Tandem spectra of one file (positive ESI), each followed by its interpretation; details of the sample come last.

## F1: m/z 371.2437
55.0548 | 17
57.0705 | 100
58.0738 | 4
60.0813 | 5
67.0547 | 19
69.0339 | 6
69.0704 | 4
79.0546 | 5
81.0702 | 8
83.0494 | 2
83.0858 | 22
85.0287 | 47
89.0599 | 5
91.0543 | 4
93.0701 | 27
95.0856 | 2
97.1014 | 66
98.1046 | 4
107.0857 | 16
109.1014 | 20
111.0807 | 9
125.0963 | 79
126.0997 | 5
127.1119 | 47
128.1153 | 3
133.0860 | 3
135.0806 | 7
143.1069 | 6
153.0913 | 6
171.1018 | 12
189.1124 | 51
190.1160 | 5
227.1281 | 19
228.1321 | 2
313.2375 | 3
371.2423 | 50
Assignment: Tentative composition C20H35O6+. RT 3.9 min.

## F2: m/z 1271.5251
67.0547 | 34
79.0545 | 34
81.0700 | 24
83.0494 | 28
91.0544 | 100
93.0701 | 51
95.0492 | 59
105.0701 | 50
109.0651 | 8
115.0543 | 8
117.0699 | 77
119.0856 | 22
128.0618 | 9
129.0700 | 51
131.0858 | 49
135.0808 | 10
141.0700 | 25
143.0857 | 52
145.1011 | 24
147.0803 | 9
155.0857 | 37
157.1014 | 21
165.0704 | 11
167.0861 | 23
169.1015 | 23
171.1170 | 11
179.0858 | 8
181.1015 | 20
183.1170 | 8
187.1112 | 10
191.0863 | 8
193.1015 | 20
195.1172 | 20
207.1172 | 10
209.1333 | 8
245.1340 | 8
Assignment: Fragments with one fitting formula: 143.0857 C11H11+, 129.0700 C10H9+, 117.0699 C9H9+, 93.0701 C7H9+, 91.0544 C7H7+. Commonly read as 91.0544 (benzyl or tropylium), though other structures fit. RT 4.0 min.

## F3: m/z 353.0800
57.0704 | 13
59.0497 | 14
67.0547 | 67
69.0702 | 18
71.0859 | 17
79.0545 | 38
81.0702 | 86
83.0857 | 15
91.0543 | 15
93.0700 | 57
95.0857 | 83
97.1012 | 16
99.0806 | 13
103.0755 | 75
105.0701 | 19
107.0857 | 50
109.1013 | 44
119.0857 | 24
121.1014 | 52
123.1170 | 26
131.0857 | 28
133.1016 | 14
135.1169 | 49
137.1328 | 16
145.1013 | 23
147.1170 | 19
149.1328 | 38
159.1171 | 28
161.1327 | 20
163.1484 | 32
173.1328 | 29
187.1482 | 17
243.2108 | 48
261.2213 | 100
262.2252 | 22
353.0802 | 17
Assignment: Fragments with one fitting formula: 121.1014 C9H13+, 95.0857 C7H11+, 93.0700 C7H9+, 81.0702 C6H9+, 67.0547 C5H7+. RT 3.9 min.

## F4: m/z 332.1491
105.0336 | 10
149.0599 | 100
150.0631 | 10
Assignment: Tentatively Diethylene glycol dibenzoate, O=C(OCCOCCOC(=O)c1ccccc1)c1ccccc1 (C18H18O5, [M+NH4]+). Class: Benzene and substituted derivatives. RT 3.8 min.
Candidates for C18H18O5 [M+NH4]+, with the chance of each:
- 70% Diethylene glycol dibenzoate, O=C(OCCOCCOC(=O)c1ccccc1)c1ccccc1
- 30% not listed

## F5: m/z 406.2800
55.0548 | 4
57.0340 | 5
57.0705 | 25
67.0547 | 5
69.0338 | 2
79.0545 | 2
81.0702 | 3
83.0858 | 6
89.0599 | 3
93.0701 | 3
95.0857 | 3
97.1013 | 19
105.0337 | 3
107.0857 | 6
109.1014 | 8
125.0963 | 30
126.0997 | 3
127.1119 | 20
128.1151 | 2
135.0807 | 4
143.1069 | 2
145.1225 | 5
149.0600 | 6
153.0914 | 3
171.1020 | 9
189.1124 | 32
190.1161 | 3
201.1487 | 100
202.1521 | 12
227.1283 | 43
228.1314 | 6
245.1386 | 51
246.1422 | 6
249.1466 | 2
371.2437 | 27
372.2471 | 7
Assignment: Tentative composition C20H40NO7+. RT 3.8 min.

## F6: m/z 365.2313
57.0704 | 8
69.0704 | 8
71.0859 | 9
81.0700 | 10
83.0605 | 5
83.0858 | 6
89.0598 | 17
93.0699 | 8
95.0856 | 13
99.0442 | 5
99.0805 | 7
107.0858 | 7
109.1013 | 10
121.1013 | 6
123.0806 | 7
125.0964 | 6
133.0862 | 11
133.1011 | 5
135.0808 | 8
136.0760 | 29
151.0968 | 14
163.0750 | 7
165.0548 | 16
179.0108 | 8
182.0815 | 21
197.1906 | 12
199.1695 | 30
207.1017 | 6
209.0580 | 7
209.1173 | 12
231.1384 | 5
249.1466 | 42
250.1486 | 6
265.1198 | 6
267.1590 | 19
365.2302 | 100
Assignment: Tentative composition C21H33O5+. A better scan would help confirm this. RT 4.0 min.

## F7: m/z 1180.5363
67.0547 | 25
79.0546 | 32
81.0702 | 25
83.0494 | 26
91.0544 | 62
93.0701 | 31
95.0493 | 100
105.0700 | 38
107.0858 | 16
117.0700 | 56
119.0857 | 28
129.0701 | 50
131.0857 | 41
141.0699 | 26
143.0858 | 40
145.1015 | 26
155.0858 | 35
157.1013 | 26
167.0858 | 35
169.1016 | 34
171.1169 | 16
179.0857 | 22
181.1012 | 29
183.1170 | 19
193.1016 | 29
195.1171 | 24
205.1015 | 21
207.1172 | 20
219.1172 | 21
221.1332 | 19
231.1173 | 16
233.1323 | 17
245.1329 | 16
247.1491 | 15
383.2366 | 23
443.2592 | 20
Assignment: Fragments with one fitting formula: 143.0858 C11H11+, 131.0857 C10H11+, 129.0701 C10H9+, 117.0700 C9H9+, 91.0544 C7H7+. Commonly read as 91.0544 (benzyl or tropylium), though other structures fit. RT 3.9 min.

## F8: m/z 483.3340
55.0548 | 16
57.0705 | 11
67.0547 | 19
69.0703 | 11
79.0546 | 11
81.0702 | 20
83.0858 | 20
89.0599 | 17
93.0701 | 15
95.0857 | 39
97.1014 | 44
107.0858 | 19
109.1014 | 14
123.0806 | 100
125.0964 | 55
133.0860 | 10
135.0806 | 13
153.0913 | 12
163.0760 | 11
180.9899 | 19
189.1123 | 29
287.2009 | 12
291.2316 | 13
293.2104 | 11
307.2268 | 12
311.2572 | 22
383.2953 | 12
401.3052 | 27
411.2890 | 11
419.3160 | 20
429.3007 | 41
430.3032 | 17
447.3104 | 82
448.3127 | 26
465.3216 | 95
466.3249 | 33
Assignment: Tentative composition C27H47O7+. A better scan would help confirm this. RT 4.0 min.

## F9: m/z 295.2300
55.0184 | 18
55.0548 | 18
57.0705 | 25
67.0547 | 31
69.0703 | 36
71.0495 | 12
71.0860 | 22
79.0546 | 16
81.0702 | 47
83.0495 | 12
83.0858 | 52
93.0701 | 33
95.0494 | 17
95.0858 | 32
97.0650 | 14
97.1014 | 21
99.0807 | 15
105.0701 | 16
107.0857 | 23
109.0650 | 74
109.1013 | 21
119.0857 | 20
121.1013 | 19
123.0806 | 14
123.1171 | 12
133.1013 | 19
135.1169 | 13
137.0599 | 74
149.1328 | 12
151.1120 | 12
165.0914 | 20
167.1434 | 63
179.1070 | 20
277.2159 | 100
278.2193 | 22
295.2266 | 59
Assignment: Tentative composition C18H31O3+. RT 3.9 min.

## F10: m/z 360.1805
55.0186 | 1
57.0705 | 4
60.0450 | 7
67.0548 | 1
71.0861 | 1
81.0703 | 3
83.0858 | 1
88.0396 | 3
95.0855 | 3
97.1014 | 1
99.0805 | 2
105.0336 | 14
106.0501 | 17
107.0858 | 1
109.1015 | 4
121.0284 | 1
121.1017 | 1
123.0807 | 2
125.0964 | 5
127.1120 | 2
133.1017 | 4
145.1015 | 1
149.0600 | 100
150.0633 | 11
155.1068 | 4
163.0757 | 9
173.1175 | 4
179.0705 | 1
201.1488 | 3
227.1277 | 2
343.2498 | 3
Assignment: Tentative composition C20H26NO5+. RT 3.8 min.

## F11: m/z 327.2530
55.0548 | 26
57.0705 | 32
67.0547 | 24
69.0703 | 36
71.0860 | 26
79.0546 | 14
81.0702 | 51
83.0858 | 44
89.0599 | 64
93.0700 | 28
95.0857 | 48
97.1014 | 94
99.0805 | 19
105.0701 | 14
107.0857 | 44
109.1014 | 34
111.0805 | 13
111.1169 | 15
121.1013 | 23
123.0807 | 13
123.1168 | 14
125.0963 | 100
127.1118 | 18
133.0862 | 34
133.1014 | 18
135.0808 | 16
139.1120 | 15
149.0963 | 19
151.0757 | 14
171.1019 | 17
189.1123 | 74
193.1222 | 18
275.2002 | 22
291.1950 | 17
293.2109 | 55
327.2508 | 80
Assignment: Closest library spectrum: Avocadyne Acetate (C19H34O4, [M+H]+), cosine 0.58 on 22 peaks; too weak to name it. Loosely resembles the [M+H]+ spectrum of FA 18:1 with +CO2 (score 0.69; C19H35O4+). Ranked ion formulas (unconfirmed): C19H35O4+ (100% of fragment height). If right, neutral C19H34O4, [M+H]+. Fragments with one fitting formula: 107.0857 C8H11+, 97.1014 C7H13+, 95.0857 C7H11+, 89.0599 C4H9O2+, 81.0702 C6H9+. Commonly read as 89.0599 (polyethylene glycol unit), though other structures fit. RT 3.9 min.

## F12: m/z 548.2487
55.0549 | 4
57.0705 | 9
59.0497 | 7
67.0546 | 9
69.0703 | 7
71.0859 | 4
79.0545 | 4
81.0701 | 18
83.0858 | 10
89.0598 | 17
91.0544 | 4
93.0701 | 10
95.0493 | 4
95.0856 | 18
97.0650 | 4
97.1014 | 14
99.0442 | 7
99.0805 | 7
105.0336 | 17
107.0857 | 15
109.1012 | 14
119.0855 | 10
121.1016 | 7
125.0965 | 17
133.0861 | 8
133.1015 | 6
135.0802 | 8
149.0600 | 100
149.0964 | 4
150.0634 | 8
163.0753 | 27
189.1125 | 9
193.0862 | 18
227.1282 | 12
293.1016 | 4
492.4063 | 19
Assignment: Tentative composition C28H38NO10+. RT 3.9 min.
Candidates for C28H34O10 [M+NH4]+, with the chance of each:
- 30% bis[2-(2-benzoyloxyethoxy)ethyl] hexanedioate, O=C(CCCCC(=O)OCCOCCOC(=O)c1ccccc1)OCCOCCOC(=O)c1ccccc1
- 70% not listed

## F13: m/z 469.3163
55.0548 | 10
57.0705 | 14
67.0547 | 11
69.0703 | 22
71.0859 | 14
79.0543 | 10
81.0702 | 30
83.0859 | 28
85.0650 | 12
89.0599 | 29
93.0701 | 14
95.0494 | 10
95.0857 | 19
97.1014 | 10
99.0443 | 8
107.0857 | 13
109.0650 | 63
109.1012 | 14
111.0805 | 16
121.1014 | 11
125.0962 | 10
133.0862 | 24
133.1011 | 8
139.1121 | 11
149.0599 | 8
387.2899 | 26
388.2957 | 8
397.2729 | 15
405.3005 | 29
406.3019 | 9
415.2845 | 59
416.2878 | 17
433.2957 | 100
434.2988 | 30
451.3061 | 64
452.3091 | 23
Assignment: Tentative composition C23H49O7S+. A better scan would help confirm this. RT 3.9 min.

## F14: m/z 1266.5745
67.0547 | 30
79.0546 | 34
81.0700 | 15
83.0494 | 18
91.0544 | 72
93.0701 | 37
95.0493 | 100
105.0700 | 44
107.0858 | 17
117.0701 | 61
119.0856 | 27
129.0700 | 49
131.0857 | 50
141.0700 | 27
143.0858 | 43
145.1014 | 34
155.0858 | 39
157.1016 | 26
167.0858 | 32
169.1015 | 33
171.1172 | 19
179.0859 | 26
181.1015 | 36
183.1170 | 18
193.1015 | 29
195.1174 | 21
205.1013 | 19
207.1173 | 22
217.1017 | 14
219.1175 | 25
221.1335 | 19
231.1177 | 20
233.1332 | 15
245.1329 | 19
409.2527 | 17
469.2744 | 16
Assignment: Fragments with one fitting formula: 131.0857 C10H11+, 129.0700 C10H9+, 117.0701 C9H9+, 105.0700 C8H9+, 91.0544 C7H7+. Commonly read as 91.0544 (benzyl or tropylium), though other structures fit. RT 4.0 min.

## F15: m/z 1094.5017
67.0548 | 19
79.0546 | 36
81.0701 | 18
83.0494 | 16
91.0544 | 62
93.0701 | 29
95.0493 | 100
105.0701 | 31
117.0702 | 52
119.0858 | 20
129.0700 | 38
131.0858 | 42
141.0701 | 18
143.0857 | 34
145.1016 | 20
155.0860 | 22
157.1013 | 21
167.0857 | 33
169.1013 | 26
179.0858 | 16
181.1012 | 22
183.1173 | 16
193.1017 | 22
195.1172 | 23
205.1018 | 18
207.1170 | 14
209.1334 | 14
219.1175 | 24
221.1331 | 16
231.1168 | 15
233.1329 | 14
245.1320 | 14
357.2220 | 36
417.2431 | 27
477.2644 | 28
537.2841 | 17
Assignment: Fragments with one fitting formula: 131.0858 C10H11+, 129.0700 C10H9+, 117.0702 C9H9+, 91.0544 C7H7+, 79.0546 C6H7+. Commonly read as 91.0544 (benzyl or tropylium), though other structures fit. RT 3.8 min.

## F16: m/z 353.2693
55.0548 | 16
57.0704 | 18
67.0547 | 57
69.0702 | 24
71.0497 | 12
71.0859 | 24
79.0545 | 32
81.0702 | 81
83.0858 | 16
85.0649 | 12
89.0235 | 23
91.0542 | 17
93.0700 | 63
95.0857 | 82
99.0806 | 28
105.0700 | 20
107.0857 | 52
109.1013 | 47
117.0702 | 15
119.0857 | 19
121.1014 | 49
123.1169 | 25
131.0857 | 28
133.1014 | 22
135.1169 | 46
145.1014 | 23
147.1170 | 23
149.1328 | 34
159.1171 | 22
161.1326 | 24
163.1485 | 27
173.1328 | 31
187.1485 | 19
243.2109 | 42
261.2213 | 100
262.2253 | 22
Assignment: Tentatively the lipid MG 18:3 (C21H36O4, [M+H]+). RT 3.9 min.

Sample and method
Source: Homo sapiens
Mass spectrometer: Q Exactive
Study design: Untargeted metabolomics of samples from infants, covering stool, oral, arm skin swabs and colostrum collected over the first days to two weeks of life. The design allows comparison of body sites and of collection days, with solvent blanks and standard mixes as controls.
Material: feces
Time: day 4
Method: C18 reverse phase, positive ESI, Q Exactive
Extract: ethanol-water (9:1)
